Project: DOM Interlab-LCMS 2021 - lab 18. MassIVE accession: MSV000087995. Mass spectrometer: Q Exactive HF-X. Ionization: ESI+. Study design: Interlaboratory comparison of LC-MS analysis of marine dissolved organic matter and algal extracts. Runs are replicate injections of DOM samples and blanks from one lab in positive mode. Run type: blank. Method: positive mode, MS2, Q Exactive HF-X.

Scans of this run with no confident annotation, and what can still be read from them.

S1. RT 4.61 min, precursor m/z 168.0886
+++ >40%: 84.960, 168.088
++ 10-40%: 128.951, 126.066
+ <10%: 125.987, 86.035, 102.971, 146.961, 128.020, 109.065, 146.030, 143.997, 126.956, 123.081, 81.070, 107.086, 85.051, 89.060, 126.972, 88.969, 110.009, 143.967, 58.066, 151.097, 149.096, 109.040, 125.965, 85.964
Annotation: Composition C6H10N5O+; not identified further. A better scan would help confirm this. Some main peaks are unassigned, so the spectrum may be mixed.

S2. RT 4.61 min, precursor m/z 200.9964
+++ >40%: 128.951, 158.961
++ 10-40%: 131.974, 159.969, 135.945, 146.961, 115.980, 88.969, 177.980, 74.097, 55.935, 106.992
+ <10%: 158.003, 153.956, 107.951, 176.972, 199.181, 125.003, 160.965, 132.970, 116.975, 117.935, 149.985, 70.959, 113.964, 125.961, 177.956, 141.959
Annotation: Reads as inorganic or metal-containing ion.

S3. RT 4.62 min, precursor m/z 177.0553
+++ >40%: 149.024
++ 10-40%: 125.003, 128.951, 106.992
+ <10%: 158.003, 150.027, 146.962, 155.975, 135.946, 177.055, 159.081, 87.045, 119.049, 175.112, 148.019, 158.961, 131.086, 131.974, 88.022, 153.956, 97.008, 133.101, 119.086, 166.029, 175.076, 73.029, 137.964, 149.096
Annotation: Best ion formula, uncertain: C10H9O3+. Possibly formed in the source.
Peaks: 149.024: C8H5O3+ (loss of C2H4); 177.055: C10H9O3+ precursor

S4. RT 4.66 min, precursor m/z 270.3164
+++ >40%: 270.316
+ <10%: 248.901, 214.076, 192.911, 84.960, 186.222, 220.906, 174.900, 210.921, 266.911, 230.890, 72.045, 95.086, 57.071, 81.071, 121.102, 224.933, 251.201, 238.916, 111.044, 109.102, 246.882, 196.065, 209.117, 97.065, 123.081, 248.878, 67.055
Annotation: Best ion formula, uncertain: C18H40N+.

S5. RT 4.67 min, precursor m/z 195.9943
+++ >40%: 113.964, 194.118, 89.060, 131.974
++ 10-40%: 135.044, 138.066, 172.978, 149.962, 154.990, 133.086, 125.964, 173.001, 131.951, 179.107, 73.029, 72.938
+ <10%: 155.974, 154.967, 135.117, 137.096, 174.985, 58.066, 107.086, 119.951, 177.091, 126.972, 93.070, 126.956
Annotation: Formula: undetermined. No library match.

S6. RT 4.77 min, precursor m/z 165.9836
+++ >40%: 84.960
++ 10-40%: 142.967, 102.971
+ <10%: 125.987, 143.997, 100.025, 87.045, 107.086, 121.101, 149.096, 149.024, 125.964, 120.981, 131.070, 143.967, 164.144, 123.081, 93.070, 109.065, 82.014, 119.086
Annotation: Reads as inorganic or metal-containing ion.

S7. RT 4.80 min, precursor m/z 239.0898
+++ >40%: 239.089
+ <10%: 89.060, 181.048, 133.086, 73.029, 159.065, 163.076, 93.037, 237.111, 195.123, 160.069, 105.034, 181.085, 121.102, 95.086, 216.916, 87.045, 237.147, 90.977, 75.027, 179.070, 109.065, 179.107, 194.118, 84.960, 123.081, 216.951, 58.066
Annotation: Best ion formula, uncertain: C10H16NaO5+.
Peaks: 73.029: C3H5O2+ (loss of C7H11NaO3); 87.045: C4H7O2+ (loss of C6H9NaO3); 89.060: C4H9O2+ (loss of C6H7NaO3); 95.086: C7H11+ (loss of C3H5NaO5); 105.034: C7H5O+ (loss of C3H11NaO4); 109.065: C7H9O+ (loss of C3H7NaO4); 121.102: C9H13+ (loss of CH3NaO5); 123.081: C8H11O+ (loss of C2H5NaO4); 133.086: C6H13O3+ (loss of C4H3NaO2); 159.065: C7H11O4+ (loss of C3H5NaO); 163.076: C10H11O2+ (loss of H5NaO3); 181.048: C7H10NaO4+ (loss of C3H6O); 181.085: C8H14NaO3+ (loss of C2H2O2); 239.089: C10H16NaO5+ precursor

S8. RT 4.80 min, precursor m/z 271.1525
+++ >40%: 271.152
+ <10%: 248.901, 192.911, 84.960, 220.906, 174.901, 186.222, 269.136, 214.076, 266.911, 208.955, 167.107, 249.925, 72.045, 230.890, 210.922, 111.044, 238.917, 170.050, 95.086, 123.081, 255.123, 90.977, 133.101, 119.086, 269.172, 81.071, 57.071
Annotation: By mass alone: 133.101 C10H13+, 123.081 C8H11O+, 119.086 C9H11+, 111.044 C6H7O2+, 95.086 C7H11+, 81.071 C6H9+, 72.045 C3H6NO+, 57.071 C4H9+. Formula: undetermined. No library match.

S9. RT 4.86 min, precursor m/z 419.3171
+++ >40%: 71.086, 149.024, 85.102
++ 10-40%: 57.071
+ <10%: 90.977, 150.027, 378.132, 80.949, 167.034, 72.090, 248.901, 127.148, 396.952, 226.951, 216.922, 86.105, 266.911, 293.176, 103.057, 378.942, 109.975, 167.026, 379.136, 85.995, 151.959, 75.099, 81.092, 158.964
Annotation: C26H43O4+; most likely C26H42O4 as [M+H]+. No structure assigned. Likely class: Benzene and substituted derivatives.
Peaks: 57.071: C4H9+; 71.086: C5H11+; 85.102: C6H13+; 149.024: C8H5O3+; 167.034: C8H7O4+
Structure candidates for C26H42O4 [M+H]+, most likely first: Diisononyl phthalate, CC(C)CCCCCCOC(=O)c1ccccc1C(=O)OCCCCCCC(C)C, p=30%; Bis(3,5,5-trimethylhexyl) phthalate, CC(CCOC(=O)c1ccccc1C(=O)OCCC(C)CC(C)(C)C)CC(C)(C)C, p=5%; bis(2,4-dimethylheptyl) benzene-1,2-dicarboxylate, CCCC(C)CC(C)COC(=O)c1ccccc1C(=O)OCC(C)CC(C)CCC, p=3%; something else, p=62%

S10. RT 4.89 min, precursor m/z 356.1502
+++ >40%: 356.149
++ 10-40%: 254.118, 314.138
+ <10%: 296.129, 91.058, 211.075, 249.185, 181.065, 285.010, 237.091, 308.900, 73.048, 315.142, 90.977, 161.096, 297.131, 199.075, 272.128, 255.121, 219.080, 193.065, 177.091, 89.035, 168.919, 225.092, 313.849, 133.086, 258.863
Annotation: C20H22NO5+; most likely C20H21NO5 as [M+H]+. No structure assigned.

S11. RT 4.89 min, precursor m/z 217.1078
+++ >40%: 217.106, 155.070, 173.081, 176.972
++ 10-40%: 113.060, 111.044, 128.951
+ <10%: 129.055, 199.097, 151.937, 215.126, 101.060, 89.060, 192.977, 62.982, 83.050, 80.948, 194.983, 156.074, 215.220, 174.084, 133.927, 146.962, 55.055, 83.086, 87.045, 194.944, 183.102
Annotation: Neutral losses: H2O to 199.097. By mass alone: 129.055 C6H9O3+, 113.060 C6H9O2+, 111.044 C6H7O2+, 101.060 C5H9O2+, 89.060 C4H9O2+, 87.045 C4H7O2+, 83.086 C6H11+, 83.050 C5H7O+, 55.055 C4H7+. Formula: undetermined. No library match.

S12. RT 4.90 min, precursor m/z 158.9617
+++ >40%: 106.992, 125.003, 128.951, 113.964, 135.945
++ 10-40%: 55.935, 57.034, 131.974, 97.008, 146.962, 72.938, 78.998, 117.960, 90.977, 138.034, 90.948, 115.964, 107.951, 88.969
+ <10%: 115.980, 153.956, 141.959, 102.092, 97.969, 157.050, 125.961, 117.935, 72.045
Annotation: Reads as inorganic or metal-containing ion.

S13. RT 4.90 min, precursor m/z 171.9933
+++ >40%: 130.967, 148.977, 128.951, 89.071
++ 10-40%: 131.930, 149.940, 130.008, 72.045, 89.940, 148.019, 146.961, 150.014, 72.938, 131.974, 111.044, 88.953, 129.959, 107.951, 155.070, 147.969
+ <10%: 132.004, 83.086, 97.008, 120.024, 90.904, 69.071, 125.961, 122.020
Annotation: Likely iron adduct ion: FeC4H8N2O2+.

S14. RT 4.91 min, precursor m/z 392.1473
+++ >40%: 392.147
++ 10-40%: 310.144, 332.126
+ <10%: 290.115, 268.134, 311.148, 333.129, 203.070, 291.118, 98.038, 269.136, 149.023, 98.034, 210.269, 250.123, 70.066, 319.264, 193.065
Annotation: [M+Na]+ of C21H23NO5, probably Diacetylmorphine (Heroin), CC(=O)Oc1ccc2c3c1OC1C(OC(C)=O)C=CC4C(C2)N(C)CCC341. Likely class: Morphinans.
Peaks: 149.023: C8H5O3+; 203.070: C12H11O3+ (loss of C9H12NNaO2); 268.134: C17H18NO2+ (loss of C4H5NaO3); 290.115: C16H18O5+•; 310.144: C19H20NO3+ (loss of C2H3NaO2); 392.147: C21H23NNaO5+ precursor
Structure candidates for C21H23NO5 [M+Na]+, most likely first: Diacetylmorphine (Heroin), CC(=O)Oc1ccc2c3c1OC1C(OC(C)=O)C=CC4C(C2)N(C)CCC341, p=79%; CC(=O)OC12CCC(=O)C3Oc4c(C)ccc5c4C31CCN(C(C)=O)C2C5, p=6%; COc1ccc2c3c1OC1C(OC(C)=O)=CCC4C(C2)N(C(C)=O)CCC314, p=3%; something else, p=12%

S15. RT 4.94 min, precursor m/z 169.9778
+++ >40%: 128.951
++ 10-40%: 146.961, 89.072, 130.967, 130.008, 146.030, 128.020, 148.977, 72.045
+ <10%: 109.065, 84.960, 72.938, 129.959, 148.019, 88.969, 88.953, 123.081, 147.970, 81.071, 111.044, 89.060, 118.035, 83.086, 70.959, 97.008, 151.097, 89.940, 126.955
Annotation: Likely iron adduct ion: FeC4H6N2O2+.

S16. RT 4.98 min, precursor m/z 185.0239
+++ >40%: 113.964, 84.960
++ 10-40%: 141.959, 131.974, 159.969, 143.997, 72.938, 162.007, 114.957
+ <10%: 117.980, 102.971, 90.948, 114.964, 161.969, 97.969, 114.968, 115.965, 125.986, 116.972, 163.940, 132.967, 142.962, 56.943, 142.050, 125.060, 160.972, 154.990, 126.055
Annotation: Reads as inorganic or metal-containing ion.

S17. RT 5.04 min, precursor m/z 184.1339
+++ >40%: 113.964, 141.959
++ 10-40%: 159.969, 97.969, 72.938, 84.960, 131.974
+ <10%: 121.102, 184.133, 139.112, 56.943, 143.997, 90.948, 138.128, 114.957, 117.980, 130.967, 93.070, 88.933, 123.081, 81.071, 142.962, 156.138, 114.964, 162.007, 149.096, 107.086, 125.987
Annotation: Best ion formula, uncertain: C10H18NO2+. Some main peaks are unassigned, so the spectrum may be mixed.

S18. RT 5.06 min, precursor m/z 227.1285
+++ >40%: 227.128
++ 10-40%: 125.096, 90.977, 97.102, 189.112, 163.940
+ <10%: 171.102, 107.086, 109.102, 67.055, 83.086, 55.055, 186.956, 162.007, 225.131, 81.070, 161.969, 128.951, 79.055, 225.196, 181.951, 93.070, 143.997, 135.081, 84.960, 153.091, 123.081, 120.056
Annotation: Best ion formula, uncertain: C12H19O4+.
Peaks: 55.055: C4H7+ (loss of C8H12O4); 67.055: C5H7+ (loss of C7H12O4); 79.055: C6H7+ (loss of C6H12O4); 81.070: C6H9+ (loss of C6H10O4); 83.086: C6H11+ (loss of C6H8O4); 93.070: C7H9+ (loss of C5H10O4); 97.102: C7H13+ (loss of C5H6O4); 107.086: C8H11+ (loss of C4H8O4); 109.102: C8H13+ (loss of C4H6O4); 123.081: C8H11O+ (loss of C4H8O3); 125.096: C8H13O+ (loss of C4H6O3); 135.081: C9H11O+ (loss of C3H8O3); 153.091: C9H13O2+ (loss of C3H6O2); 171.102: C9H15O3+ (loss of C3H4O); 189.112: C9H17O4+ (loss of C3H2); 227.128: C12H19O4+ precursor

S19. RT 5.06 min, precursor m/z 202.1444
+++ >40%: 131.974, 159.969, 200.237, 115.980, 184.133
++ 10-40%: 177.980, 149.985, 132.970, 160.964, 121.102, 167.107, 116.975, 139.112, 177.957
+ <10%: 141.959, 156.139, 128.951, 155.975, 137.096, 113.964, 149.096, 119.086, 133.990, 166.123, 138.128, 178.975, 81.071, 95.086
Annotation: Composition C10H20NO3+; not identified further. Some main peaks are unassigned, so the spectrum may be mixed.
